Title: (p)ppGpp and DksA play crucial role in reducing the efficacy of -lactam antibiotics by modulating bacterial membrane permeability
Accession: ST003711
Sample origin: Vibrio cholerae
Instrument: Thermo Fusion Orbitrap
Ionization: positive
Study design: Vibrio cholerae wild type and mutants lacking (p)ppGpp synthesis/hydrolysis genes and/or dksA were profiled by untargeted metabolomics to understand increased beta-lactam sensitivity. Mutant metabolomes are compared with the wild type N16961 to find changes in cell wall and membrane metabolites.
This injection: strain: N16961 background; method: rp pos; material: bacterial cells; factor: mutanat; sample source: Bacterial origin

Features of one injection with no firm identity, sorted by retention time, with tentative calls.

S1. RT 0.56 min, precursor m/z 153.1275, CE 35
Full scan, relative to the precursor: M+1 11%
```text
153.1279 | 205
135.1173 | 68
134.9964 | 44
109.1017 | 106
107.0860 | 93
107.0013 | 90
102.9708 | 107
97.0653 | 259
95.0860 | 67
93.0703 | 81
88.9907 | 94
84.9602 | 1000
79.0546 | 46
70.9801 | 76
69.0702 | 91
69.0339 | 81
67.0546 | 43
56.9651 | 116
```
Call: C10H17O+; most likely C10H16O as [M+H]+. No structure assigned. Some main peaks are unassigned, so the spectrum may be mixed.

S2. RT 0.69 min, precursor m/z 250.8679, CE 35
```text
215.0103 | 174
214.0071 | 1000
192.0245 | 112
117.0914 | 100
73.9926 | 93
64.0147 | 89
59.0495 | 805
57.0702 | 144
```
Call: No formula scored well. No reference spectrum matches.

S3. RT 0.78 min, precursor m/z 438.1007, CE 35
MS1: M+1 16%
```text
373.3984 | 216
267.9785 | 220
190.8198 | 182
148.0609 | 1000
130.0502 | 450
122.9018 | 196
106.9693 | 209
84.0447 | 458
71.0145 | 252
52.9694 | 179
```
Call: By mass alone: 148.0609 C5H10NO4+, 130.0502 C5H8NO3+, 84.0447 C4H6NO+. Often a marker: 84.0447 (glutamate or glutamine fragment); isomers are possible. No formula scored well. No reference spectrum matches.

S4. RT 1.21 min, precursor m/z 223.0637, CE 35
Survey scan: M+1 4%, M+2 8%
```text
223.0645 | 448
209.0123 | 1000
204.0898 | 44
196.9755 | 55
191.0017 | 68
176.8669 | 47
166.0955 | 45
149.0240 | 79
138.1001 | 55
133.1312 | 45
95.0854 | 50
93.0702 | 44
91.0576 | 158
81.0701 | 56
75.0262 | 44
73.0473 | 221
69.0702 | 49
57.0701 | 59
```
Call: Reads as metal adduct ion.

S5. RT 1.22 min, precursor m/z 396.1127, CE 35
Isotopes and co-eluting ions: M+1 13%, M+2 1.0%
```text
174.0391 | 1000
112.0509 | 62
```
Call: By mass alone: 112.0509 C4H6N3O+. Candidate ion formulas, none certain: C13H19N5NaO8+ 0.09. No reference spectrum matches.

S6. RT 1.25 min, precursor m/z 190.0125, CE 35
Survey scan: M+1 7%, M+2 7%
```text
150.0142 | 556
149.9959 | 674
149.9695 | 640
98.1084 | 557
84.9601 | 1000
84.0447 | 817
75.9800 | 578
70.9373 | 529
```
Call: Ion formula C5H5KN5O+; adduct and structure open. Another ion of the same compound would help confirm this. Some main peaks are unassigned, so the spectrum may be mixed.

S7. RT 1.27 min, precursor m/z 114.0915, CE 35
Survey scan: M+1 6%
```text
114.0918 | 1000 C6H12NO+ (precursor)
106.9812 | 15
97.0117 | 46
96.0810 | 67 C6H10N+ (H2O lost)
79.0546 | 141 C6H7+ (H2O + NH3 lost)
71.0325 | 81
70.0291 | 43 C3H4NO+ (C3H8 lost)
69.0702 | 106 C5H9+ (CH3NO lost)
67.0546 | 22 C5H7+ (CH5NO lost)
63.9104 | 18
55.0544 | 57 C4H7+ (C2H5NO lost)
```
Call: Tentatively Caprolactam, OC1=NCCCCC1 (C6H11NO, [M+H]+).
Possible structures for C6H11NO [M+H]+ (probability): Caprolactam, OC1=NCCCCC1 0.68; Cyclohexanone oxime, ON=C1CCCCC1 0.07; none of these 0.25

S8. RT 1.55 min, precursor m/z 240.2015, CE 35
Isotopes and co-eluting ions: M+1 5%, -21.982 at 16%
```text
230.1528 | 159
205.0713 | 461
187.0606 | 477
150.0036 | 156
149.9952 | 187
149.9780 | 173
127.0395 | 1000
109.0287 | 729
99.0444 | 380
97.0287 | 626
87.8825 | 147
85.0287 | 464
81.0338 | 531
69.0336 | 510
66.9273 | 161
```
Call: No formula scored well. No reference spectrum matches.

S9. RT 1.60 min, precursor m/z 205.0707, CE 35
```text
158.9970 | 91
149.1328 | 117
149.0240 | 79
135.1172 | 90
131.0858 | 190
127.0394 | 211 C6H7O3+ (C2H6O3 lost)
121.1015 | 147
109.1017 | 85
109.0287 | 233 C6H5O2+ (C2H8O4 lost)
107.0858 | 111
99.0443 | 84 C5H7O2+ (C3H6O4 lost)
97.0289 | 623 C5H5O2+ (C3H8O4 lost)
95.0859 | 110
93.0701 | 153 C7H9+ (CH4O6 lost)
91.0543 | 92 C7H7+ (CH6O6 lost)
85.0289 | 600 C4H5O2+ (C4H8O4 lost)
81.0340 | 409 C5H5O+ (C3H8O5 lost)
72.0811 | 1000
69.0339 | 527 C4H5O+ (C4H8O5 lost)
63.9628 | 82
61.0287 | 151 C2H5O2+ (C6H8O4 lost)
55.0545 | 171 C4H7+ (C4H6O6 lost)
```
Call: Tentative composition C8H13O6+. The spectrum may be mixed.

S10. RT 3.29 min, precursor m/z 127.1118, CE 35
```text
110.0243 | 559
109.1017 | 1000 C8H13+ (H2O lost)
104.8599 | 93
93.0864 | 86
85.0651 | 204 C5H9O+ (C3H6 lost)
84.0448 | 186
82.0291 | 97
81.0701 | 377 C6H9+ (C2H6O lost)
79.0545 | 173 C6H7+ (C2H8O lost)
71.0494 | 388 C4H7O+ (C4H8 lost)
69.0701 | 396 C5H9+ (C3H6O lost)
67.0547 | 713 C5H7+ (C3H8O lost)
57.0337 | 157 C3H5O+ (C5H10 lost)
57.0119 | 88
56.9175 | 77
56.0497 | 97
54.0341 | 185
```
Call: C8H15O+; most likely C8H14O as [M+H]+. No structure assigned. The spectrum may be mixed.

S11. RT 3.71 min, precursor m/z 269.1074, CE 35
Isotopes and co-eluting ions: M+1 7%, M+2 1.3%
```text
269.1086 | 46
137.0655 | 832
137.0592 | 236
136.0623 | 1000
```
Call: C10H14N5O4+; most likely C10H13N5O4 as [M+H]+. No structure assigned. What was isolated is the M+1 isotope of that ion.

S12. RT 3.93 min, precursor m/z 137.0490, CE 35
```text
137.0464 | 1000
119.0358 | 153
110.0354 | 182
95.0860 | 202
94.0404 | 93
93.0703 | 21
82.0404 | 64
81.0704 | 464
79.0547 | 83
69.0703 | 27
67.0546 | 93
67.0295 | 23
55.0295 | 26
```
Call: By mass alone: 79.0547 C6H7+, 67.0546 C5H7+. No formula scored well. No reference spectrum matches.

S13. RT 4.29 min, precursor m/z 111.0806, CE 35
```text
111.0808 | 968 C7H11O+ (precursor)
95.0495 | 384 C6H7O+ (CH4 lost)
95.0204 | 339
93.0704 | 559 C7H9+ (H2O lost)
83.9755 | 352
69.0701 | 1000 C5H9+ (C2H2O lost)
55.0545 | 962 C4H7+ (C3H4O lost)
52.0771 | 476
```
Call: C7H11O+; most likely C7H10O as [M+H]+. No structure assigned. The spectrum may be mixed.

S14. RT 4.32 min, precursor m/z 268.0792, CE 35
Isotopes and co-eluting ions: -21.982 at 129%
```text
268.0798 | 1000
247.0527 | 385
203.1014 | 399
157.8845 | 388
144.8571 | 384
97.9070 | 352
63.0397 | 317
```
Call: Ion formula C10H15NNaO6+; adduct and structure open. Another ion of the same compound would help confirm this. Some main peaks are unassigned, so the spectrum may be mixed.

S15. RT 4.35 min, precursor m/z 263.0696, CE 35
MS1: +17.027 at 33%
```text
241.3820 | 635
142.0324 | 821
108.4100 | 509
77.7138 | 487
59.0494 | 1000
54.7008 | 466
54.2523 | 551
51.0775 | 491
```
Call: Ion formula C9H15N2O5S+; adduct and structure open. A better scan would help confirm this. Some main peaks are unassigned, so the spectrum may be mixed.

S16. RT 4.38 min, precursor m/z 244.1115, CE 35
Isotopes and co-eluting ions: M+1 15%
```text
244.1120 | 545 C10H18N3O2S+ (precursor)
191.8625 | 154
146.0275 | 334 C5H8NO2S+ (C5H10N2 lost)
109.0544 | 150
100.0217 | 189 C4H6NS+ (C6H12N2O2 lost)
99.0921 | 1000 C5H11N2+ (C5H7NO2S lost)
60.0825 | 204
```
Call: Tentative composition C10H18N3O2S+.

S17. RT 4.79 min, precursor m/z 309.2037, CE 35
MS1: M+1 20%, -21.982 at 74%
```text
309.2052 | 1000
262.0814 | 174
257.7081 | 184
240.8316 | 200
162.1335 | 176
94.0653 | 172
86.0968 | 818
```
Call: By mass alone: 94.0653 C6H8N+, 86.0968 C5H12N+. Often a marker: 86.0968 (leucine or isoleucine immonium); isomers are possible. No formula scored well. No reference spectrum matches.

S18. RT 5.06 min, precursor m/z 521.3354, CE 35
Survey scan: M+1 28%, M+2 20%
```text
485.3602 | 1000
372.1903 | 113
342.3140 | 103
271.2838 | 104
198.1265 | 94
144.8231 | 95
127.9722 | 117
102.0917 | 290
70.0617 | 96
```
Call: Precursor loses HCl to 485.3602. By mass alone: 102.0917 C5H12NO+. No formula scored well. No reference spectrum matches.

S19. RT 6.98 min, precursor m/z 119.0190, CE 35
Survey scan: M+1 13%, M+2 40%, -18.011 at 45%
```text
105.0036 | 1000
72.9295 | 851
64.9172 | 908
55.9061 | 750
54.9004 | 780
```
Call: Reads as inorganic or metal-containing ion.

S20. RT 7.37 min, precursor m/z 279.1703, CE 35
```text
219.0574 | 52
149.0239 | 1000 C8H5O3+ (C7H18N2 lost)
86.0968 | 74 C5H12N+ (C10H11NO3 lost)
57.0702 | 94 C4H9+
```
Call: C15H23N2O3+; most likely C15H22N2O3 as [M+H]+. No structure assigned. A better scan would help confirm this. The spectrum may be mixed.

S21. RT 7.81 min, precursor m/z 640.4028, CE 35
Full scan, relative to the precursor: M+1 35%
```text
509.8946 | 290
509.3078 | 264
456.2837 | 888 C21H38N5O6+ (C9H16N2O2 lost)
314.1191 | 236 C21H16NO2+
226.1191 | 1000 C10H16N3O3+
205.2213 | 243
153.0677 | 267
120.0812 | 327 C8H10N+
119.8660 | 235
102.9606 | 221
86.0968 | 533 C5H12N+
70.0653 | 673 C4H8N+
64.9608 | 209
```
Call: Tentative composition C30H54N7O8+. The call may need more than this one scan.

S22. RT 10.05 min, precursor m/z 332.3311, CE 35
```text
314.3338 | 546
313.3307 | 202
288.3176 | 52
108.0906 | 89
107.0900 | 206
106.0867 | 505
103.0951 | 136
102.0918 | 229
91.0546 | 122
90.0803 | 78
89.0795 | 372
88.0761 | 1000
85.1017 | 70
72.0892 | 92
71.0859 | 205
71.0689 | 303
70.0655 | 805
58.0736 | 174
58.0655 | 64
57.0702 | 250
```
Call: Ion formula C23H42N+; adduct and structure open. A better scan would help confirm this. The spectrum may be mixed.
